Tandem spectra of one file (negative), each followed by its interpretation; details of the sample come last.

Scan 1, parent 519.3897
473.3084[4]
473.3857[100] = C27H53O6- (loss of CH2O2)
474.3864[27]
475.3679[4]
475.3837[5]
475.3955[5]
The ion is C28H55O8-. A better scan would help confirm this. It comes off at 608 s.

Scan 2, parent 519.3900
473.3840[100] = C27H53O6- (loss of CH2O2)
474.3862[30]
474.4445[5]
475.3850[10]
The ion is C28H55O8-. A better scan would help confirm this. It comes off at 605 s.

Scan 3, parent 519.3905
387.2820[6]
473.3857[100] = C27H53O6- (loss of CH2O2)
473.4149[6]
474.3892[33]
The ion is C28H55O8-. A better scan would help confirm this. It comes off at 584 s.

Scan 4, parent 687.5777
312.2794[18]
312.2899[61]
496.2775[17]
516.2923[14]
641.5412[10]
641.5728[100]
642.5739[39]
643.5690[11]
Tentative composition C40H79O8-. A better scan would help confirm this. Some main peaks are unassigned, so the spectrum may be mixed. It comes off at 602 s.

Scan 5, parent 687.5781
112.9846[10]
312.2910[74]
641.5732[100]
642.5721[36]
Tentative composition C40H79O8-. A better scan would help confirm this. Some main peaks are unassigned, so the spectrum may be mixed. It comes off at 604 s.

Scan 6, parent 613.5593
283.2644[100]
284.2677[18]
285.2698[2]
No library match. Ranked ion formulas (unconfirmed): C41H73O3- (51% of fragment height). It comes off at 597 s.

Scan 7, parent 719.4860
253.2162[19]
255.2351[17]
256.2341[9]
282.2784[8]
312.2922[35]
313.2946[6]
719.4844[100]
The ion is C38H72O10P-. A better scan would help confirm this. It comes off at 606 s.

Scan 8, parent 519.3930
387.2726[6]
473.3846[100] = C27H53O6- (loss of CH2O2)
474.3892[36]
475.3866[5]
512.1603[5]
Tentative composition C28H55O8-. A better scan would help confirm this. It comes off at 598 s.

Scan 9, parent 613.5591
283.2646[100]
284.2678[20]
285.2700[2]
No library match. Ranked ion formulas (unconfirmed): C41H73O3- (49% of fragment height). It comes off at 599 s.

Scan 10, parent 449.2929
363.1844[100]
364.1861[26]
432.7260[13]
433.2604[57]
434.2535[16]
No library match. Ranked ion formulas (unconfirmed): C27H37N4O2- (58% of fragment height). It comes off at 601 s.

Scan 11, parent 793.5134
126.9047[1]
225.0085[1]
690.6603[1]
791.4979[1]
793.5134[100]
Tentatively the lipid SQDG 32:0 (C41H78O12S, [M-H]-). It comes off at 599 s.

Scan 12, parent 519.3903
161.1026[7]
473.3856[100] = C27H53O6- (loss of CH2O2)
474.3876[46]
475.3838[17]
The ion is C28H55O8-. A better scan would help confirm this. It comes off at 583 s.

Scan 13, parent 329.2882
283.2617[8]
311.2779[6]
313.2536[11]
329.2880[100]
Tentative composition C20H41OS-. A better scan would help confirm this. It comes off at 582 s.

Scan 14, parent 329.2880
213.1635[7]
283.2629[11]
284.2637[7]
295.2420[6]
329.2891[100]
Tentative composition C20H41OS-. A better scan would help confirm this. It comes off at 588 s.

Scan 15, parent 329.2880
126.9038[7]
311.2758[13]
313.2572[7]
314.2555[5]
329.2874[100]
Tentative composition C20H41OS-. A better scan would help confirm this. It comes off at 584 s.

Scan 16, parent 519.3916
219.0881[6] = C9H15O6-
457.3494[5]
473.3851[100] = C27H53O6- (loss of CH2O2)
474.3863[30]
475.3871[7]
Tentative composition C28H55O8-. It comes off at 607 s.

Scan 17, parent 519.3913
219.0899[7]
473.3571[5]
473.3847[100] = C27H53O6- (loss of CH2O2)
474.3827[21]
475.3736[6]
475.3934[7]
The ion is C28H55O8-. A better scan would help confirm this. It comes off at 603 s.

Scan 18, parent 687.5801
126.9039[12]
641.5747[100] = C39H77O6- (loss of CH2O2)
641.6243[13]
642.5731[37]
Tentative composition C40H79O8-. A better scan would help confirm this. It comes off at 583 s.

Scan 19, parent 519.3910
143.0337[6]
473.3845[100] = C27H53O6- (loss of CH2O2)
474.3869[38]
475.3941[8]
The ion is C28H55O8-. A better scan would help confirm this. It comes off at 599 s.

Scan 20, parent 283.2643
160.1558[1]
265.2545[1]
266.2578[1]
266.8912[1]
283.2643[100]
C18H35O2-; most likely C18H36O2 as [M-H]-. No structure assigned. It comes off at 597 s.

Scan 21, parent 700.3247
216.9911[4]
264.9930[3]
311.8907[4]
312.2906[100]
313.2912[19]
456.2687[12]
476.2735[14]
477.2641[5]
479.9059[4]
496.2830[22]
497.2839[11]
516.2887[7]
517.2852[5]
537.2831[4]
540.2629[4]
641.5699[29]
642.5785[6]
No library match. Ranked ion formulas (unconfirmed): C37H51NO10P- (79% of fragment height); C39H46N3O9- (73% of fragment height). It comes off at 599 s.

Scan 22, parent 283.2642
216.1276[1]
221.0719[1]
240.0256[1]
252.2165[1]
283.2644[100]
The ion is C18H35O2-. It comes off at 599 s.

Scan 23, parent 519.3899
126.9040[8]
459.3468[11]
473.3836[100] = C27H53O6- (loss of CH2O2)
474.3605[7]
474.3856[39]
475.3854[17]
The ion is C28H55O8-. A better scan would help confirm this. It comes off at 600 s.

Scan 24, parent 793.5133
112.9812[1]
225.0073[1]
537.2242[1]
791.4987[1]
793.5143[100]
The ion is C41H77O12S-. A better scan would help confirm this. It comes off at 597 s.

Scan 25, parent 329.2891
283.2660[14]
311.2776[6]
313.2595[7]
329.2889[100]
Tentative composition C20H41OS-. A better scan would help confirm this. It comes off at 586 s.

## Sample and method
Organism: Asparagopsis taxiformis
Instrument: Bruker timsTOF
Sample: sampling year: 2021; time: Fall; material: gametophyte thalli; chromatography: Reversed phase; Phenomenex Kinetex C18 (50 x 2.1mm,1.7um)
Study: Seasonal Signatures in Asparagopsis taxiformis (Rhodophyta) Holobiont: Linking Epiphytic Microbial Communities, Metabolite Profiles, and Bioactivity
